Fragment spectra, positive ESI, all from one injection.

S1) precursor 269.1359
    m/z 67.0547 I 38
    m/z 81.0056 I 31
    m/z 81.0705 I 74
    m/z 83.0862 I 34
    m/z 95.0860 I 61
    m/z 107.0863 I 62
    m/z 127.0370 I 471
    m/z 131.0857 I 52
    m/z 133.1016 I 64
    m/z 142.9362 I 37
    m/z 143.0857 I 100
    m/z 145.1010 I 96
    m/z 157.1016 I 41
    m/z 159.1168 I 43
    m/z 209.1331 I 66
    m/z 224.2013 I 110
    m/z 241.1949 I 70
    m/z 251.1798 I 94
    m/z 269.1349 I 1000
By mass alone: 159.1168 C12H15+, 157.1016 C12H13+, 145.1010 C11H13+, 143.0857 C11H11+, 133.1016 C10H13+, 131.0857 C10H11+, 107.0863 C8H11+, 95.0860 C7H11+, 83.0862 C6H11+, 81.0705 C6H9+, 67.0547 C5H7+. Tentative formulas, best first: C12H22NaO5+ (60% of fragment height). It comes off at 231 s.

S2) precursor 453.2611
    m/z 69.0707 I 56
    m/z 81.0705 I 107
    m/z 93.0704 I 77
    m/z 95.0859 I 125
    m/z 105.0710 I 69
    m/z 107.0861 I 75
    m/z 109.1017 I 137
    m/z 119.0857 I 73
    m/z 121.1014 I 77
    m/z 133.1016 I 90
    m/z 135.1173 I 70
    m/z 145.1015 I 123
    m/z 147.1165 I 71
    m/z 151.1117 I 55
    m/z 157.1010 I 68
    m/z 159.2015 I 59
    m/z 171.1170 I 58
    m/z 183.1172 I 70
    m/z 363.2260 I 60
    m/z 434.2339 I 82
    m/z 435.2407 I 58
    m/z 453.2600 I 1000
Ion formula probably C26H38NaO5+. Estimated probability 0.53. It comes off at 268 s.
Peak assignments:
453.2600 C26H38NaO5+ precursor
183.1172 C14H15+
171.1170 C13H15+
157.1010 C12H13+
151.1117 C10H15O+
147.1165 C11H15+
145.1015 C11H13+
135.1173 C10H15+
133.1016 C10H13+
121.1014 C9H13+
119.0857 C9H11+
109.1017 C8H13+
107.0861 C8H11+
105.0710 C8H9+
95.0859 C7H11+
93.0704 C7H9+
81.0705 C6H9+
69.0707 C5H9+

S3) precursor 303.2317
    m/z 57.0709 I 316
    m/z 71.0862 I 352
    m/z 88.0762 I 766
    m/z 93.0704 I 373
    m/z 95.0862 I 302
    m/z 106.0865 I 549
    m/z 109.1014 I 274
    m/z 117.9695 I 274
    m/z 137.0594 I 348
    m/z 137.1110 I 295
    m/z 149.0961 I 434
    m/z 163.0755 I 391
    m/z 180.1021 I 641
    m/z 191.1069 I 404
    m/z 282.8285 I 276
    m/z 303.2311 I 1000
Ion formula probably C20H31O2+. Estimated probability 0.80. It comes off at 337 s.
Peak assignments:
303.2311 C20H31O2+ precursor
191.1069 C12H15O2+
163.0755 C10H11O2+
149.0961 C10H13O+
137.0594 C8H9O2+
109.1014 C8H13+
95.0862 C7H11+
93.0704 C7H9+
71.0862 C5H11+
57.0709 C4H9+

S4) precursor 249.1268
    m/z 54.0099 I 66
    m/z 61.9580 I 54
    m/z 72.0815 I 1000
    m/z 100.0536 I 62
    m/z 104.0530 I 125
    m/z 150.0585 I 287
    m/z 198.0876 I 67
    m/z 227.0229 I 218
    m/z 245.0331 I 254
[M+H]+ of C10H20N2O3S; probably CSCCC(NC(=O)C(N)C(C)C)C(=O)O or a near isomer. Likely class: Carboxylic acids and derivatives. Estimated probability 0.72. It comes off at 91 s.
Candidates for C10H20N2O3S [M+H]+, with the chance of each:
0.44 CSCCC(NC(=O)C(N)C(C)C)C(=O)O
0.56 other
Peak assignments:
150.0585 C5H12NO2S+ (C5H9NO lost)
104.0530 C4H10NS+
72.0815 C4H10N+

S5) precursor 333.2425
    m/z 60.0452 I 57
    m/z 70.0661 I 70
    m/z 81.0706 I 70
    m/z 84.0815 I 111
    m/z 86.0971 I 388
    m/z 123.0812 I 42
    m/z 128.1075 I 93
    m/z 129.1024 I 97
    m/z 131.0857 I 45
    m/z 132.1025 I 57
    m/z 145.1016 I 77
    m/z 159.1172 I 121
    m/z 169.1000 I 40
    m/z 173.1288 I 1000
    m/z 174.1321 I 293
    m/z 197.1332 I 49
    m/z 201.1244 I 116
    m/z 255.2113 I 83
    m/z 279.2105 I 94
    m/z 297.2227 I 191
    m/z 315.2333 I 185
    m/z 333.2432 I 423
Losses from the precursor: H2O to 315.2333, 2 H2O to 297.2227. By mass alone: 159.1172 C12H15+, 145.1016 C11H13+, 132.1025 C6H14NO2+, 129.1024 C6H13N2O+, 128.1075 C7H14NO+, 86.0971 C5H12N+, 84.0815 C5H10N+, 81.0706 C6H9+, 60.0452 C2H6NO+. Often a marker: 86.0971 (leucine or isoleucine immonium); isomers are possible. It comes off at 156 s.

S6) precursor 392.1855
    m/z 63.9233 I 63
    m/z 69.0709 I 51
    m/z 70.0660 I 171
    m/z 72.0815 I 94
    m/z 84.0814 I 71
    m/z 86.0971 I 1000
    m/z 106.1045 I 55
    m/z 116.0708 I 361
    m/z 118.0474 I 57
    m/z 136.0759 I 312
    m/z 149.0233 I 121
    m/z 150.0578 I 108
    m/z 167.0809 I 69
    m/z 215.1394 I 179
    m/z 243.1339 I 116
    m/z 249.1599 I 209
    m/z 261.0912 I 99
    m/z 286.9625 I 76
Ion formula probably C16H30N3O6S+. Estimated probability 0.78. It comes off at 132 s.
Peak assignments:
261.0912 C10H17N2O4S+
249.1599 C14H21N2O2+
243.1339 C11H19N2O4+
215.1394 C10H19N2O3+
167.0809 C8H11N2O2+
150.0578 C5H12NO2S+
149.0233 C8H5O3+
136.0759 C8H10NO+
116.0708 C5H10NO2+
86.0971 C5H12N+
84.0814 C5H10N+
72.0815 C4H10N+
70.0660 C4H8N+
69.0709 C5H9+

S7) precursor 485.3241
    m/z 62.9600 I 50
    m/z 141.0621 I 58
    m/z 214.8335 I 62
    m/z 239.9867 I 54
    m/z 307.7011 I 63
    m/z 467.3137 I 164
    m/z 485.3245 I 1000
Ion formula probably C28H46NaO5+. Another ion of the same compound would help confirm this. It comes off at 367 s.

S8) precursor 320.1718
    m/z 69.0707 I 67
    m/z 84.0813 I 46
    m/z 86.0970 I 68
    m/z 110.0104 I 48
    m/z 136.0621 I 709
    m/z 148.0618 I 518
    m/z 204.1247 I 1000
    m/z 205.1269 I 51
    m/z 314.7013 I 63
Likely formula C15H21N5O3 ([M+H]+, ion C15H22N5O3+). Estimated probability 0.99. It comes off at 179 s.
Candidates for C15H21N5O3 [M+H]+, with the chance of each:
0.30 CC(C)=CCNc1ncnc2c1ncn2C1CC(O)C(CO)O1
0.04 5  -Deoxy-deoxyzeatin riboside, CC(C)=CCNc1ncnc2c1ncn2C1OC(C)C(O)C1O
0.66 other
Peak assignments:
204.1247 C10H14N5+
148.0618 C6H6N5+
136.0621 C5H6N5+
86.0970 C5H12N+
84.0813 C5H10N+
69.0707 C5H9+

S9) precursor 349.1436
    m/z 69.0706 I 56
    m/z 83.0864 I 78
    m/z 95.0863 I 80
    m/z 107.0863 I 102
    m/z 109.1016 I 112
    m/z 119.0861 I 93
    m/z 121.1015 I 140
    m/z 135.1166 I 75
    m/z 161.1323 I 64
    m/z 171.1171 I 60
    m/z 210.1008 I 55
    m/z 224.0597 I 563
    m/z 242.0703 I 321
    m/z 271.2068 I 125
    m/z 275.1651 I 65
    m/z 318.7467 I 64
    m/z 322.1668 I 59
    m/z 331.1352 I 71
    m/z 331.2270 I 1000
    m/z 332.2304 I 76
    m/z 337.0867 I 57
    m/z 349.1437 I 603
By mass alone: 171.1171 C13H15+, 161.1323 C12H17+, 135.1166 C10H15+, 121.1015 C9H13+, 119.0861 C9H11+, 109.1016 C8H13+, 107.0863 C8H11+, 95.0863 C7H11+, 83.0864 C6H11+, 69.0706 C5H9+. It comes off at 310 s.

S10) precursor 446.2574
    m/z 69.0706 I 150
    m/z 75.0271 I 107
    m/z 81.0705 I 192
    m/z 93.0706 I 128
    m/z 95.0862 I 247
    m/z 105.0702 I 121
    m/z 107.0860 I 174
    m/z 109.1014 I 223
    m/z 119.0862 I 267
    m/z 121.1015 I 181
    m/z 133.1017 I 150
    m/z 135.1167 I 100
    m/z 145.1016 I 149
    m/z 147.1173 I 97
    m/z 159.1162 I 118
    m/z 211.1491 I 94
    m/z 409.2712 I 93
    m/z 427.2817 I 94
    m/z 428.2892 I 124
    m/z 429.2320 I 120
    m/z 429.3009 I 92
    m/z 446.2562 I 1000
Losses from the precursor: NH3 to 429.2320. Tentative formulas, best first: C22H40NO6S+ (83% of fragment height); C25H37ClN3O2+ (78% of fragment height). Under C22H40NO6S+: fragments: 429.2320 C22H37O6S+, 211.1491 C16H19+, 147.1173 C11H15+, 145.1016 C11H13+, 135.1167 C10H15+, 133.1017 C10H13+, 121.1015 C9H13+, 119.0862 C9H11+, 109.1014 C8H13+, 107.0860 C8H11+, 105.0702 C8H9+, 95.0862 C7H11+, 93.0706 C7H9+, 81.0705 C6H9+, 75.0271 C3H7S+, 69.0706 C5H9+. It comes off at 275 s.

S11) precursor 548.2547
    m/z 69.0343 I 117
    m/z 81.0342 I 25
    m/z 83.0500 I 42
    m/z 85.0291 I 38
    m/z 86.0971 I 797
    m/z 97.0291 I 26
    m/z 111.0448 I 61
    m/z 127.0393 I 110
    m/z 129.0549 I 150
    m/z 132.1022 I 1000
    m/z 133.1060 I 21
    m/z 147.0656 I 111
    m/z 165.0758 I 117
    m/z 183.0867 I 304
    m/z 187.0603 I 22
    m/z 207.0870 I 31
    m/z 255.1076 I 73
Tentative formulas, best first: C21H42NO15+ (96% of fragment height). Under C21H42NO15+: fragment formulas: 255.1076 C9H19O8+, 183.0867 C6H15O6+, 165.0758 C6H13O5+, 147.0656 C6H11O4+, 129.0549 C6H9O3+, 127.0393 C6H7O3+, 111.0448 C6H7O2+, 83.0500 C5H7O+, 69.0343 C4H5O+. It comes off at 23 s.

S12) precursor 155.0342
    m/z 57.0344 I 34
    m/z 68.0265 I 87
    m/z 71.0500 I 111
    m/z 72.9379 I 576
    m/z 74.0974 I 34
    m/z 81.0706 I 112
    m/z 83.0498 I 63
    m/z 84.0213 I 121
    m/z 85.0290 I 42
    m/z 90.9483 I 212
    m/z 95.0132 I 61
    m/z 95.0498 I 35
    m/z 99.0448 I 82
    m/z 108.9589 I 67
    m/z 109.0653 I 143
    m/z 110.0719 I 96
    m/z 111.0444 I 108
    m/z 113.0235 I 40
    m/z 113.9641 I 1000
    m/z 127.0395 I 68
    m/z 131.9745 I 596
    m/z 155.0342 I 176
Losses from the precursor: CO2 to 111.0444. By mass alone: 127.0395 C6H7O3+, 111.0444 C6H7O2+, 99.0448 C5H7O2+, 95.0132 C5H3O2+, 83.0498 C5H7O+, 71.0500 C4H7O+. It comes off at 128 s.

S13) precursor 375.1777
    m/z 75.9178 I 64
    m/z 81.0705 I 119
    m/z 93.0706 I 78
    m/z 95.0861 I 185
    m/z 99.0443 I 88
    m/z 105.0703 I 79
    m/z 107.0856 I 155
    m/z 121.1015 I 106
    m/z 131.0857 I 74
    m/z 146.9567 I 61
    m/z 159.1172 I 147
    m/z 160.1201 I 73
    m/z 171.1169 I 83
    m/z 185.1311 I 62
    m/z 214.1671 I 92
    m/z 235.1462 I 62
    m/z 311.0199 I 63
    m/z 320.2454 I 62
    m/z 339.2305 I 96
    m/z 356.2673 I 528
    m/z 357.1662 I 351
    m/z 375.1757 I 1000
By mass alone: 171.1169 C13H15+, 159.1172 C12H15+, 131.0857 C10H11+, 121.1015 C9H13+, 107.0856 C8H11+, 105.0703 C8H9+, 99.0443 C5H7O2+, 95.0861 C7H11+, 93.0706 C7H9+, 81.0705 C6H9+. It comes off at 246 s.

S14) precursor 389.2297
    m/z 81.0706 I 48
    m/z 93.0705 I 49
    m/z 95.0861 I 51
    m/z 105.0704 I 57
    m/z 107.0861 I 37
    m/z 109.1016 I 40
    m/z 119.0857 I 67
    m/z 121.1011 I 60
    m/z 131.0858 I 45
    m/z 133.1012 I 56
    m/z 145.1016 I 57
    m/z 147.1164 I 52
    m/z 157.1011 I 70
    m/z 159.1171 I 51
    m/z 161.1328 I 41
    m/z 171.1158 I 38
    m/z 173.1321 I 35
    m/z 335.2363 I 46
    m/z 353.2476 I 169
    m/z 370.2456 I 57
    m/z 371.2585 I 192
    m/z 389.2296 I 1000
Ion formula probably C21H34NaO5+. Estimated probability 0.55. It comes off at 229 s.
Peak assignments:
389.2296 C21H34NaO5+ precursor
173.1321 C13H17+
161.1328 C12H17+
159.1171 C12H15+
157.1011 C12H13+
147.1164 C11H15+
145.1016 C11H13+
133.1012 C10H13+
131.0858 C10H11+
121.1011 C9H13+
119.0857 C9H11+
109.1016 C8H13+
107.0861 C8H11+
105.0704 C8H9+
95.0861 C7H11+
93.0705 C7H9+
81.0706 C6H9+

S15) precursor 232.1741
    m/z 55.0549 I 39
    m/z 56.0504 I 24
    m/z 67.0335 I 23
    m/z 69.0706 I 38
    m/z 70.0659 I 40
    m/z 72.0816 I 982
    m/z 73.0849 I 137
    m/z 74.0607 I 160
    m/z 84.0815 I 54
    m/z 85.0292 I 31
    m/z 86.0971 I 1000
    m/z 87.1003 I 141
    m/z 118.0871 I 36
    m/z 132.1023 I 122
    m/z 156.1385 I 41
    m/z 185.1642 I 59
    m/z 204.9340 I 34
[M+H]+ of C11H22N2O3; a weak lead is ValylIsoleucine, CCC(C)C(NC(=O)C(N)C(C)C)C(=O)O or something close to it. Likely class: Carboxylic acids and derivatives. What was isolated is the M+1 isotope of that ion. Estimated probability 0.50. It comes off at 44 s.

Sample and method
Organism or sample type: Rattus norvegicus
Instrument: Q Exactive
Preparation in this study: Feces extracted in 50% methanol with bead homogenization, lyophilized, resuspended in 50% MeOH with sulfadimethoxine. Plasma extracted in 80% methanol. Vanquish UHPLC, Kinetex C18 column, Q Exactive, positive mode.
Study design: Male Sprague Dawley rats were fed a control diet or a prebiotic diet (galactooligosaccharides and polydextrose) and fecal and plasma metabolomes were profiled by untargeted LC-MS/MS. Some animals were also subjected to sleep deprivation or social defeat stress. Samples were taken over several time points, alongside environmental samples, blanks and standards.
Run details: material: feces; treatment: prebiotic diet (GOS and polydextrose); sleep: ad libitum; strain: Sprague Dawley; method: C18 reverse phase, positive mode, Q Exactive; extract: methanol-water methanol-water (1:1); latitude and longitude as deposited: 42.06 N, 87.67 W; time: time point 4
Study: ONR Primary - Stool and Plasma
Tags: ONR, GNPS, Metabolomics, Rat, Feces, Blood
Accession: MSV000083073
